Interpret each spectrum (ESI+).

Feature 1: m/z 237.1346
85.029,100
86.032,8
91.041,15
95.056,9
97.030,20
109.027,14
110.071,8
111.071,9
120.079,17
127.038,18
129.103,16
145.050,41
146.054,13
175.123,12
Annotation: Low-mass fragments fit 129.103 C6H13N2O+, 110.071 C5H8N3+. Tentative formulas, best first: C11H17N4O2+, score 0.08. Elutes at 1.8 min.

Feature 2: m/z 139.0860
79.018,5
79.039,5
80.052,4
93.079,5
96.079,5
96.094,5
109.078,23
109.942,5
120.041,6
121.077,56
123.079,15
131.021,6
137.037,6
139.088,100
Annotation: C7H11N2O+; most likely C7H10N2O as [M+H]+. No structure assigned. A better scan would help confirm this. Confidence 0.83. Elutes at 1.8 min.
Peaks: 79.018 C5H3O+ loss of C2H8N2 | 121.077 C7H9N2+ loss of H2O | 139.088 C7H11N2O+ (precursor)

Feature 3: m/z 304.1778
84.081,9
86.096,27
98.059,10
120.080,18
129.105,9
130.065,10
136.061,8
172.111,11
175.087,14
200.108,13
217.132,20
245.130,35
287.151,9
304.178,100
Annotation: C15H22N5O2+; most likely C15H21N5O2 as [M+H]+. No structure assigned. Confidence 0.74. Elutes at 1.8 min.
Peaks: 84.081 C5H10N+ | 86.096 C5H12N+ | 130.065 C9H8N+ | 136.061 C5H6N5+ | 175.087 C10H11N2O+ | 200.108 C13H14NO+ | 217.132 C11H15N5+• | 245.130 C14H17N2O2+ loss of CH5N3 | 287.151 C15H19N4O2+ loss of NH3 | 304.178 C15H22N5O2+ (precursor)
Ranked candidates for C15H21N5O2 [M+H]+: N=C(N)NCCCC1NC(=O)C(Cc2ccccc2)NC1=O: 0.41 | other: 0.59

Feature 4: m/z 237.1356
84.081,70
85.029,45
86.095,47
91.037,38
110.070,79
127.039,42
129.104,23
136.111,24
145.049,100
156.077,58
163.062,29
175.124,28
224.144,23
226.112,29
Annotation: Low-mass fragments fit 156.077 C6H10N3O2+, 84.081 C5H10N+. Commonly read as 84.081 (lysine or pipecolate immonium), though other structures fit. Elutes at 1.8 min.

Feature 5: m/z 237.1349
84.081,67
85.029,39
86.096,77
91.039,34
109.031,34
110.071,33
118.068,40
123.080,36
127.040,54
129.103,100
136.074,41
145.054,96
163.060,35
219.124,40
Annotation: Precursor loses H2O to 219.124. Low-mass fragments fit 91.039 C3H7O3+, 86.096 C5H12N+, 84.081 C5H10N+. Commonly read as 86.096 (leucine or isoleucine immonium), 84.081 (lysine or pipecolate immonium), though other structures fit. Elutes at 1.8 min.

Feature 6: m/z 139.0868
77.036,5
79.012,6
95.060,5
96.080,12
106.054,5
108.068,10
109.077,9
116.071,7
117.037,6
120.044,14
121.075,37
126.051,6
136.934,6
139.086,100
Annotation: Best ion formula, uncertain: C7H11N2O+. Elutes at 1.8 min.

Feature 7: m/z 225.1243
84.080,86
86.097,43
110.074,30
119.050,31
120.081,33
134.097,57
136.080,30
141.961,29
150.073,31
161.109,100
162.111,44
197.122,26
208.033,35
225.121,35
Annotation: Best ion formula, uncertain: C11H17N2O3+. A better scan would help confirm this. Much of the strong signal is not assigned to this ion. Elutes at 1.8 min.

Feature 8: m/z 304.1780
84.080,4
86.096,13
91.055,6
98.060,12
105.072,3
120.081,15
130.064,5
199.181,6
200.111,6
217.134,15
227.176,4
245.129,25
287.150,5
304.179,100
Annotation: C15H22N5O2+; most likely C15H21N5O2 as [M+H]+. No structure assigned. Confidence 0.74. Elutes at 1.8 min.
Peaks: 86.096 C5H12N+ | 91.055 C7H7+ | 98.060 C5H8NO+ | 120.081 C8H10N+ | 217.134 C13H17N2O+ loss of C2H5N3O | 245.129 C14H17N2O2+ loss of CH5N3 | 287.150 C15H19N4O2+ loss of NH3 | 304.179 C15H22N5O2+ (precursor)
Ranked candidates for C15H21N5O2 [M+H]+: N=C(N)NCCCC1NC(=O)C(Cc2ccccc2)NC1=O: 0.41 | other: 0.59

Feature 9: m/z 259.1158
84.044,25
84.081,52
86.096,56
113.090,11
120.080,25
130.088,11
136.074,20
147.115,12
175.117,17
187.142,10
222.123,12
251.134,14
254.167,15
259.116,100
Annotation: Low-mass fragments fit 86.096 C5H12N+, 84.081 C5H10N+, 84.044 C4H6NO+. Commonly read as 86.096 (leucine or isoleucine immonium), 84.081 (lysine or pipecolate immonium), 84.044 (glutamate or glutamine fragment), though other structures fit. Elutes at 1.8 min.

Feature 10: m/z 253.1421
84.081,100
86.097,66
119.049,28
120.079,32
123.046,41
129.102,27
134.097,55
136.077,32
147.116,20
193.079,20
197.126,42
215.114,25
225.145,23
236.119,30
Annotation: Low-mass fragments fit 134.097 C9H12N+, 86.097 C5H12N+, 84.081 C5H10N+. Commonly read as 86.097 (leucine or isoleucine immonium), 84.081 (lysine or pipecolate immonium), though other structures fit. Elutes at 1.8 min.

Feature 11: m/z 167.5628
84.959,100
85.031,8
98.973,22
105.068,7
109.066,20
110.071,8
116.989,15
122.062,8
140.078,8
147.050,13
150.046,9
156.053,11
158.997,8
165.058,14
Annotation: No confident match or formula. Elutes at 1.9 min.

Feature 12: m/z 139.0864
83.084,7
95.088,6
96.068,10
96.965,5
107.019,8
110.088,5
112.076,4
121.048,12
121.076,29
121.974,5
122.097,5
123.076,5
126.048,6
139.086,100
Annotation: C7H11N2O+; most likely C7H10N2O as [M+H]+. No structure assigned. Elutes at 1.8 min.

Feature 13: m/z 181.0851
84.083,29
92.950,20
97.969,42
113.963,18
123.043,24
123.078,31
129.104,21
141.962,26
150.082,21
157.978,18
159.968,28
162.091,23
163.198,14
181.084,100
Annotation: Not annotated. Elutes at 1.8 min.

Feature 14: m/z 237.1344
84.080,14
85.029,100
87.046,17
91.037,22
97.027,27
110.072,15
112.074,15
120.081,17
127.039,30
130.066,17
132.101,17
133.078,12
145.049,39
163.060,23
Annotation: Low-mass fragments fit 130.066 C9H8N+, 120.081 C8H10N+, 84.080 C5H10N+. Commonly read as 130.066 (indole methylene), 120.081 (phenylalanine immonium), though other structures fit. Elutes at 1.9 min.

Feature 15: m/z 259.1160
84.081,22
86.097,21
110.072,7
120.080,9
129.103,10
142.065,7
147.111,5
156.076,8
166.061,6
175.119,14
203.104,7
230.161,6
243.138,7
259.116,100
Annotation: Low-mass fragments fit 120.080 C8H10N+, 86.097 C5H12N+, 84.081 C5H10N+. Commonly read as 120.080 (phenylalanine immonium), 86.097 (leucine or isoleucine immonium), 84.081 (lysine or pipecolate immonium), though other structures fit. Elutes at 1.8 min.

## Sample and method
Organism: Eggerthella lenta
Acquired on: maXis
Preparation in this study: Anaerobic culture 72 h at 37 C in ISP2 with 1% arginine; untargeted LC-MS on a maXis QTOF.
Method: maXis
Time: 72 h
Setting: anaerobic, 37 C
Medium: ISP2 with 1% arginine
Strain: MR1n12
Data set: UCSF E lenta cultures of 30 isolates
